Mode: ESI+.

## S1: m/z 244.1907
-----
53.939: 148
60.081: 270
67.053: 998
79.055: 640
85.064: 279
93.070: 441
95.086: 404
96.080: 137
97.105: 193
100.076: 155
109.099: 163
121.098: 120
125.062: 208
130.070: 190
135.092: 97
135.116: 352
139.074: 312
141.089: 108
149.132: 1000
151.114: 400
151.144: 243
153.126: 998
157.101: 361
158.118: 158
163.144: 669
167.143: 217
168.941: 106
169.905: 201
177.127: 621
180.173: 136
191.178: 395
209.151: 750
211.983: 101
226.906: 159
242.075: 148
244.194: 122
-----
Best ion formula, uncertain: C13H26NO3+. Retention time: 14.1 min.
Peaks: 177.127 C12H17O+ (CH9NO2 lost) | 167.143 C11H19O+ (C2H7NO2 lost) | 158.118 C8H16NO2+ (C5H10O lost) | 153.126 C10H17O+ (C3H9NO2 lost) | 149.132 C11H17+ (C2H9NO3 lost) | 135.116 C10H15+ (C3H11NO3 lost) | 95.086 C7H11+ (C6H15NO3 lost) | 93.070 C7H9+ (C6H17NO3 lost) | 85.064 C5H9O+ (C8H17NO2 lost) | 79.055 C6H7+ (C7H19NO3 lost) | 67.053 C5H7+ (C8H19NO3 lost)

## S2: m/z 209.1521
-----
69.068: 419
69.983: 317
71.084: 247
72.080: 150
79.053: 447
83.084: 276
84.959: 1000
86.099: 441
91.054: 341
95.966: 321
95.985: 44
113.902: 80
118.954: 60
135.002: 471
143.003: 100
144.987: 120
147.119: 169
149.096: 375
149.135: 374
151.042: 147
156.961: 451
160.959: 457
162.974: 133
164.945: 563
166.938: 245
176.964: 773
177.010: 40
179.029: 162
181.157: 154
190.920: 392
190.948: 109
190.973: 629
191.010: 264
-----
Losses from the precursor: CO to 181.157. No formula scored well. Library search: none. Retention time: 14.1 min.

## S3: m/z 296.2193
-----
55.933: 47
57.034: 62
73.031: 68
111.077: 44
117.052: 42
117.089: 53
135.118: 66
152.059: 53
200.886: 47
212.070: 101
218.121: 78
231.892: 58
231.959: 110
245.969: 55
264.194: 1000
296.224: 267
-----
Losses from the precursor: CH4O to 264.194. No formula scored well. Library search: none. Retention time: 14.1 min.

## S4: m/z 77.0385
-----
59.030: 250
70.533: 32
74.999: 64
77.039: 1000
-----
The ion is C6H5+. Possibly formed in the source. Retention time: 14.2 min.

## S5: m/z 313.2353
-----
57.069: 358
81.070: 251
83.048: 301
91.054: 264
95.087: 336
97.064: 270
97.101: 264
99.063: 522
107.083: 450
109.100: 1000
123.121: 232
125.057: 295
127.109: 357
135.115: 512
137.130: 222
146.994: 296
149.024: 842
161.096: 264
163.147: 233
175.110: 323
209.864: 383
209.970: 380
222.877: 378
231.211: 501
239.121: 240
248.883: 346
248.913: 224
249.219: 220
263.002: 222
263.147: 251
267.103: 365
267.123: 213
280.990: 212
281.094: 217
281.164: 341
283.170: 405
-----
Losses from the precursor: CH2O2 + H2O to 249.219. No formula scored well. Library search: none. Retention time: 14.3 min.

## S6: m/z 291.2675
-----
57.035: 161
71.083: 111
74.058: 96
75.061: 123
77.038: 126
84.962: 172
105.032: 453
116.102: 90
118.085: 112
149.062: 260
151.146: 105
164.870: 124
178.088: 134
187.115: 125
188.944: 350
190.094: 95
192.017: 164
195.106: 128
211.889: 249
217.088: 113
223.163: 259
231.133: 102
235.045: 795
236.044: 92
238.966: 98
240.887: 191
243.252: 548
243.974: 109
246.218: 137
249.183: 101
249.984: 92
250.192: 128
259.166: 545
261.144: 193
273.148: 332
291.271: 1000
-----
No formula scored well. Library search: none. Retention time: 14.3 min.

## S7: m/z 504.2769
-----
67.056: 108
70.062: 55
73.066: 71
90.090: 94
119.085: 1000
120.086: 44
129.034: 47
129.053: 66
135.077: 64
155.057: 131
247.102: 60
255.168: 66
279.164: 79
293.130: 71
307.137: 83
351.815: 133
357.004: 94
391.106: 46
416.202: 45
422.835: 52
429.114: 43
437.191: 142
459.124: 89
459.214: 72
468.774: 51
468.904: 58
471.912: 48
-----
No formula scored well. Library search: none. Retention time: 14.5 min.

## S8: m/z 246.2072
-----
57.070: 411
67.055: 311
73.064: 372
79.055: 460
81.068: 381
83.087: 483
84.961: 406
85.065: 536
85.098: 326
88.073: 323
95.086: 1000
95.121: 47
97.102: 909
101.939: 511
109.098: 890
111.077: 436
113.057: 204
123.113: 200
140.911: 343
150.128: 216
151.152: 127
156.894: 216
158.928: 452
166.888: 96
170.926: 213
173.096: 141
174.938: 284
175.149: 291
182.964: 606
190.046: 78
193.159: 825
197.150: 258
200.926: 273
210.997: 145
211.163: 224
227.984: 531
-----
The ion is C13H28NO3+. Some main peaks are unassigned, so the spectrum may be mixed. Retention time: 14.5 min.

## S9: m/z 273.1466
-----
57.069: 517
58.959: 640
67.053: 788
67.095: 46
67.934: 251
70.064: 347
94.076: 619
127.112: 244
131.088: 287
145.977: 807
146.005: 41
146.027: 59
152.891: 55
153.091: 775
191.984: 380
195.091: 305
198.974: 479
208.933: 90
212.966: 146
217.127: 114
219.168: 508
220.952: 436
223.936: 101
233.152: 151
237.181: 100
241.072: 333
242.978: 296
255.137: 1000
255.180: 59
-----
Losses from the precursor: H2O to 255.137. No formula scored well. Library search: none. Retention time: 14.6 min.

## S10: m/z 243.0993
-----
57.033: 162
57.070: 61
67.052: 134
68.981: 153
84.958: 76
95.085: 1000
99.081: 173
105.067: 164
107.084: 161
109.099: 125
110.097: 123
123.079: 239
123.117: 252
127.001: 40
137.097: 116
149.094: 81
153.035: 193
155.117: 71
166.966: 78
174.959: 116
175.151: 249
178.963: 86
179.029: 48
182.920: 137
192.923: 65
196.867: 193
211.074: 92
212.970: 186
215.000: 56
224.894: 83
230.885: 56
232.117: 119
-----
No formula scored well. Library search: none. Retention time: 14.6 min.

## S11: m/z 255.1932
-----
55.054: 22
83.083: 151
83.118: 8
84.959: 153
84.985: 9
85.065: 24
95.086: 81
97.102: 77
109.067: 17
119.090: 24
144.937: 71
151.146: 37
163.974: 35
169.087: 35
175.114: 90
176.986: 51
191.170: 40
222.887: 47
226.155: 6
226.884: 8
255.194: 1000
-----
No formula scored well. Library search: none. Retention time: 14.6 min.

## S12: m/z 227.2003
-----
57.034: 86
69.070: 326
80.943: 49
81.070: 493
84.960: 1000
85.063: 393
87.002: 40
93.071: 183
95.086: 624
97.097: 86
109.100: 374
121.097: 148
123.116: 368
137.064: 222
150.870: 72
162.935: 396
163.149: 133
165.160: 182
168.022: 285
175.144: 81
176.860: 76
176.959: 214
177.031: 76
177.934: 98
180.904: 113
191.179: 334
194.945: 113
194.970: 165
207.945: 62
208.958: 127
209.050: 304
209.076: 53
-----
Best ion formula, uncertain: C14H27O2+. Some main peaks are unassigned, so the spectrum may be mixed. Retention time: 14.7 min.

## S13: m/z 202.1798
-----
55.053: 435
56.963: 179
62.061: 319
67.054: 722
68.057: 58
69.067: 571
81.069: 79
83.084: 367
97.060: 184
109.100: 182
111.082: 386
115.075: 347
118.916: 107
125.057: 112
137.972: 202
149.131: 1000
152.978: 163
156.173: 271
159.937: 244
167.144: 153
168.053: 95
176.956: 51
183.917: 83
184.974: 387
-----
C11H24NO2+; most likely C11H23NO2 as [M+H]+. No structure assigned. Retention time: 14.7 min.
Structure candidates for C11H23NO2 [M+H]+, most likely first: 11-aminoundecanoicacid, NCCCCCCCCCCC(=O)O (0.10) | something else (0.90)
Peaks: 167.144 C11H19O+ (H2O + NH3 lost) | 156.173 C10H22N+ (CH2O2 lost) | 149.131 C11H17+ (2 H2O + NH3 lost) | 115.075 C6H11O2+ (C5H13N lost) | 111.082 C7H11O+ (C4H13NO lost) | 109.100 C8H13+ (C3H11NO2 lost) | 83.084 C6H11+ (C5H13NO2 lost) | 81.069 C6H9+ (C5H15NO2 lost) | 67.054 C5H7+ (C6H17NO2 lost) | 62.061 C2H8NO+ (C9H16O lost) | 55.053 C4H7+ (C7H17NO2 lost)

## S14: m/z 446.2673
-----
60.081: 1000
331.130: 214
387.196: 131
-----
Losses from the precursor: C3H9N to 387.196. Candidate ion formulas, none certain: C22H41NO6P+, score 0.40. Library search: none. Retention time: 14.8 min.

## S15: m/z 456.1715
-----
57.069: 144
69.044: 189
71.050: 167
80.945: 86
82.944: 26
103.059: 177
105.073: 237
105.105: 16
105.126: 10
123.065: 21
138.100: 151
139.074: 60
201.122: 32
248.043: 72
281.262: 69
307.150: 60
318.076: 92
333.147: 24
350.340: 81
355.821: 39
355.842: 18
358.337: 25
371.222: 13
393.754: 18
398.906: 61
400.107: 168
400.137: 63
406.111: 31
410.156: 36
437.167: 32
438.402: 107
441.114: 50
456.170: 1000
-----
Losses from the precursor: C4H8 to 400.107. No formula scored well. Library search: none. Retention time: 14.9 min.

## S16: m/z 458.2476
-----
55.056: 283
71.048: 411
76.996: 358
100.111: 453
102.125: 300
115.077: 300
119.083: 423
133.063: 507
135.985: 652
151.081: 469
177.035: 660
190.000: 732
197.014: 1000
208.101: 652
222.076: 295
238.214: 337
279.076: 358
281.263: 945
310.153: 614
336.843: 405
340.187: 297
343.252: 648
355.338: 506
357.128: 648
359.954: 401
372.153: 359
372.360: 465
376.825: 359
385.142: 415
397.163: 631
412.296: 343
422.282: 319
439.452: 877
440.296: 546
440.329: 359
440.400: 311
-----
No formula scored well. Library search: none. Retention time: 14.9 min.

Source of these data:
MS platform: 6545 Q-TOF LC/MS
Study design: Bronchoalveolar lavage fluid from mice with or without induced acute respiratory distress syndrome (ARDS) was profiled by untargeted LC-MS/MS. ARDS mice received sham, LPS, or engineered extracellular vesicles (IL4 or IL10) treatments, compared with healthy controls.
Run type: blank
Project: Untargeted metabolomics of mice BALF (treatment of ARDS with EVs) (POS mode 1E4 1E3)
Tags: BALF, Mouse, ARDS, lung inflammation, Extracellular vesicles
